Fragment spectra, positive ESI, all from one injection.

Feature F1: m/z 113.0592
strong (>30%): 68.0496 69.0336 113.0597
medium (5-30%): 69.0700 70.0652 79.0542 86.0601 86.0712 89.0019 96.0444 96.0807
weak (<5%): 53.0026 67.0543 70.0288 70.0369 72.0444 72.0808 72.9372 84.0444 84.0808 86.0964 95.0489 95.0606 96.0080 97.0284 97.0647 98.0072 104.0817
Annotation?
Mass differences fit CO2 to 69.0700. By mass alone: 97.0647 C6H9O+, 79.0542 C6H7+, 69.0700 C5H9+, 69.0336 C4H5O+, 68.0496 C4H6N+. No confident formula. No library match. Retention time: 5.0 min.

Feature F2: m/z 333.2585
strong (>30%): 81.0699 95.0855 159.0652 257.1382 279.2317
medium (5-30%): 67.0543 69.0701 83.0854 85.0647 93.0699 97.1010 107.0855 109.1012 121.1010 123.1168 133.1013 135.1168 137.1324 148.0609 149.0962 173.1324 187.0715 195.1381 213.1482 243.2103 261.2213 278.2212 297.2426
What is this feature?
By mass alone: 173.1324 C13H17+, 137.1324 C10H17+, 135.1168 C10H15+, 133.1013 C10H13+, 123.1168 C9H15+, 121.1010 C9H13+, 109.1012 C8H13+, 107.0855 C8H11+, 97.1010 C7H13+, 95.0855 C7H11+, 93.0699 C7H9+, 85.0647 C5H9O+, 83.0854 C6H11+, 81.0699 C6H9+, 69.0701 C5H9+, 67.0543 C5H7+. No confident formula. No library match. Retention time: 5.0 min.

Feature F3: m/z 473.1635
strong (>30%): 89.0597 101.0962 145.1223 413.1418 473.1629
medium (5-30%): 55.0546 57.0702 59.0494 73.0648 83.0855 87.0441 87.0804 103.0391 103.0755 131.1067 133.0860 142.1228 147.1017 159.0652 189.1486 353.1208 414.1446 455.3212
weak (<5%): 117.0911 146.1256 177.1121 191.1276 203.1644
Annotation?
Likely formula C19H30O12 ([M+Na]+, ion C19H30NaO12+). Class: Carboxylic acids and derivatives. A better scan would help confirm this. Retention time: 5.0 min.
Peaks: 473.1629 C19H30NaO12+ precursor | 413.1418 C17H26NaO10+ | 353.1208 C15H22NaO8+ | 203.1644 C11H23O3+ | 191.1276 C9H19O4+ | 189.1486 C10H21O3+ | 177.1121 C8H17O4+ | 159.0652 C7H11O4+ | 147.1017 C7H15O3+ | 145.1223 C8H17O2+ | 133.0860 C6H13O3+ | 131.1067 C7H15O2+ | 117.0911 C6H13O2+ | 103.0755 C5H11O2+ | 103.0391 C4H7O3+ | 101.0962 C6H13O+ | 89.0597 C4H9O2+ | 87.0804 C5H11O+ | 87.0441 C4H7O2+ | 83.0855 C6H11+ | 73.0648 C4H9O+ | 59.0494 C3H7O+ | 57.0702 C4H9+ | 55.0546 C4H7+
Chance of each structure for C19H30O12 [M+Na]+: 18% CC(=O)OCC(COC(C)=O)OCC(COC(COC(C)=O)COC(C)=O)OC(C)=O | 9% CC(=O)OCC(COCC(COC(C)=O)OC(COC(C)=O)COC(C)=O)OC(C)=O | 3% CC(=O)OCC(COCC(COCC(COC(C)=O)OC(C)=O)OC(C)=O)OC(C)=O (in silico) | 70% none of these

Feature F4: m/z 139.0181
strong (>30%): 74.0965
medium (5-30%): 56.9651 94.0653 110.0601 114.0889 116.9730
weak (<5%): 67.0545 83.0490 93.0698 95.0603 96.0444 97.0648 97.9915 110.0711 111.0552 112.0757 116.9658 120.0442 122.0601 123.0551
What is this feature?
No confident formula. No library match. Retention time: 5.0 min.

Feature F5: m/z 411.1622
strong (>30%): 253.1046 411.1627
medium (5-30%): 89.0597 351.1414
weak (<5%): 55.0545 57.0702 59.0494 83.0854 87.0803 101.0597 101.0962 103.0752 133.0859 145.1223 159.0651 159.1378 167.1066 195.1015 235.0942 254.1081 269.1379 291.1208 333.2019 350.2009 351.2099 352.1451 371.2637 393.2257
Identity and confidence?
Mass differences fit C2H4O2 to 351.1414. By mass alone: 145.1223 C8H17O2+, 101.0962 C6H13O+, 89.0597 C4H9O2+, 59.0494 C3H7O+, 57.0702 C4H9+. Ranked ion formulas (unconfirmed): C18H28NaO9+ (score 0.23, explains 75%). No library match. Retention time: 5.0 min.

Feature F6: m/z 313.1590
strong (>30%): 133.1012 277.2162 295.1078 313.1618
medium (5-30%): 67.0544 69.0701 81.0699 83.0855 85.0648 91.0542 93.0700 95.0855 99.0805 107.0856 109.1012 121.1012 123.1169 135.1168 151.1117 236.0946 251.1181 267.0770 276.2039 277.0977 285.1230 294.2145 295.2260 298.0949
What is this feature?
By mass alone: 151.1117 C10H15O+, 135.1168 C10H15+, 133.1012 C10H13+, 123.1169 C9H15+, 121.1012 C9H13+, 109.1012 C8H13+, 107.0856 C8H11+, 99.0805 C6H11O+, 95.0855 C7H11+, 93.0700 C7H9+, 91.0542 C7H7+, 85.0648 C5H9O+, 83.0855 C6H11+, 81.0699 C6H9+, 69.0701 C5H9+, 67.0544 C5H7+. No confident formula. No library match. Retention time: 5.0 min.

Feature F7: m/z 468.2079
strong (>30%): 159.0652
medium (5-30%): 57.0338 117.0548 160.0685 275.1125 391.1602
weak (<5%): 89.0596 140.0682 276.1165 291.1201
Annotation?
Likely formula C19H30O12 ([M+NH4]+, ion C19H34NO12+). This ion alone may not settle the call. Retention time: 5.0 min.
Peaks: 391.1602 C17H27O10+ | 275.1125 C12H19O7+ | 159.0652 C7H11O4+ | 117.0548 C5H9O3+ | 57.0338 C3H5O+

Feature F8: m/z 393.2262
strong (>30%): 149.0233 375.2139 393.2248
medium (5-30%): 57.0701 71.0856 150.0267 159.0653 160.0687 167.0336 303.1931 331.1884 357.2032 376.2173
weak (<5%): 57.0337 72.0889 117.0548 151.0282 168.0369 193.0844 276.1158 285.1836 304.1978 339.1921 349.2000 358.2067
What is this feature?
Likely formula C20H34O6 ([M+Na]+, ion C20H34NaO6+). Retention time: 5.0 min.
Peaks: 393.2248 C20H34NaO6+ precursor | 375.2139 C20H32NaO5+ | 331.1884 C18H28NaO4+ | 303.1931 C17H28NaO3+ | 285.1836 C17H26NaO2+ | 167.0336 C8H7O4+ | 159.0653 C7H11O4+ | 149.0233 C8H5O3+ | 71.0856 C5H11+ | 57.0701 C4H9+ | 57.0337 C3H5O+
Chance of each structure for C20H34O6 [M+Na]+: 30% 6-keto-PGF1a, CCCCCC(O)C=CC1C(O)CC(O)C1CC(=O)CCCCC(=O)O | 8% 19R-Hydroxy-PGE1, CC(O)CCCC(O)C=CC1C(O)CC(=O)C1CCCCCCC(=O)O | 7% CC1(O)CC23CC1CCC2C(C)(O)C1CC(O)C(C)(C)C1(O)C(O)C3O | 5% grayanotoxin III, CC1(O)CC23CC(O)C4(O)C(CC(O)C4(C)C)C(C)(O)C2CCC1C3O | 3% 19-hydroxyprostaglandin H1, CC(O)CCCC(O)C=CC1C2CC(OO2)C1CCCCCCC(=O)O | 47% none of these

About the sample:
Organism or sample type: Baboon
MS platform: Q Exactive
Preparation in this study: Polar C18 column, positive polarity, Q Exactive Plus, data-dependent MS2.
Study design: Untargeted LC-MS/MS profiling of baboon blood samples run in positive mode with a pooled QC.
Material: blood
Method: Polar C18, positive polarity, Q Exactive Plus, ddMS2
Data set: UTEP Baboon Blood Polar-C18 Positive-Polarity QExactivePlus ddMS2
